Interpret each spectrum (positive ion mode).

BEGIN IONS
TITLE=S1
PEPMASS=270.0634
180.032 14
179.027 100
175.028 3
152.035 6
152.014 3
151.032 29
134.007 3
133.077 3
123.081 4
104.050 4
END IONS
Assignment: Ion formula probably C11H13N2O4S+. The selected precursor is its M+1 isotope peak. Eluted at 218 s.

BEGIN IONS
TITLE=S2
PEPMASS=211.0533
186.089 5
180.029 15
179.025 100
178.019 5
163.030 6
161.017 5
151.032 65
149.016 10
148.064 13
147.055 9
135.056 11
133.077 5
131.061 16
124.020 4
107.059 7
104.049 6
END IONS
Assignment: Ion formula probably C9H11N2O2S+. Eluted at 219 s.

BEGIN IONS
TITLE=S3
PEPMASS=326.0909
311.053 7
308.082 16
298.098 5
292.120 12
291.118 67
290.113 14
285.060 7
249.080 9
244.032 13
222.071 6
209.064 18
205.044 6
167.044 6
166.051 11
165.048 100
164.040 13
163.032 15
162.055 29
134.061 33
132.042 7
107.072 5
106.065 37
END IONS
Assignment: Neutral losses: H2O to 308.082. Small ions: 106.065 C7H8N+. No confident formula. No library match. Eluted at 245 s.

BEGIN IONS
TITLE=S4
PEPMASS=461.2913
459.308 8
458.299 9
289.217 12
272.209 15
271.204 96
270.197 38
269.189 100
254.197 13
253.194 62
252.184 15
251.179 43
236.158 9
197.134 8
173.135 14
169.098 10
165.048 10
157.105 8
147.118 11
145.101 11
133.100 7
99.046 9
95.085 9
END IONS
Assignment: Small ions: 147.118 C11H15+, 95.085 C7H11+. No confident formula. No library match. Eluted at 327 s.

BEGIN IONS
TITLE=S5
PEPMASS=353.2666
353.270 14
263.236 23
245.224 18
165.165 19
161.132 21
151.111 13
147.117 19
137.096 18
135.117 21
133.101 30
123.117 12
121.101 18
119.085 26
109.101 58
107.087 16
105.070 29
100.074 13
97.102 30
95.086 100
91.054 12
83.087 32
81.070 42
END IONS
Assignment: Ion formula probably C21H37O4+. Eluted at 471 s.
Peaks: 353.270 = C21H37O4+ (precursor); 165.165 = C12H21+; 161.132 = C12H17+; 147.117 = C11H15+; 137.096 = C9H13O+; 135.117 = C10H15+; 133.101 = C10H13+; 123.117 = C9H15+; 121.101 = C9H13+; 119.085 = C9H11+; 109.101 = C8H13+; 105.070 = C8H9+; 97.102 = C7H13+; 95.086 = C7H11+; 91.054 = C7H7+; 81.070 = C6H9+

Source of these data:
Organism or sample type: Rhinoceros unicornis
Mass spectrometer: maXis
Preparation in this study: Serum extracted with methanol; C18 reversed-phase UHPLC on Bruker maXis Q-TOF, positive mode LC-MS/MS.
Extract: methanol
Material: serum
Treatment: undigested
Title: SD Zoo - Rhino serum - 2020
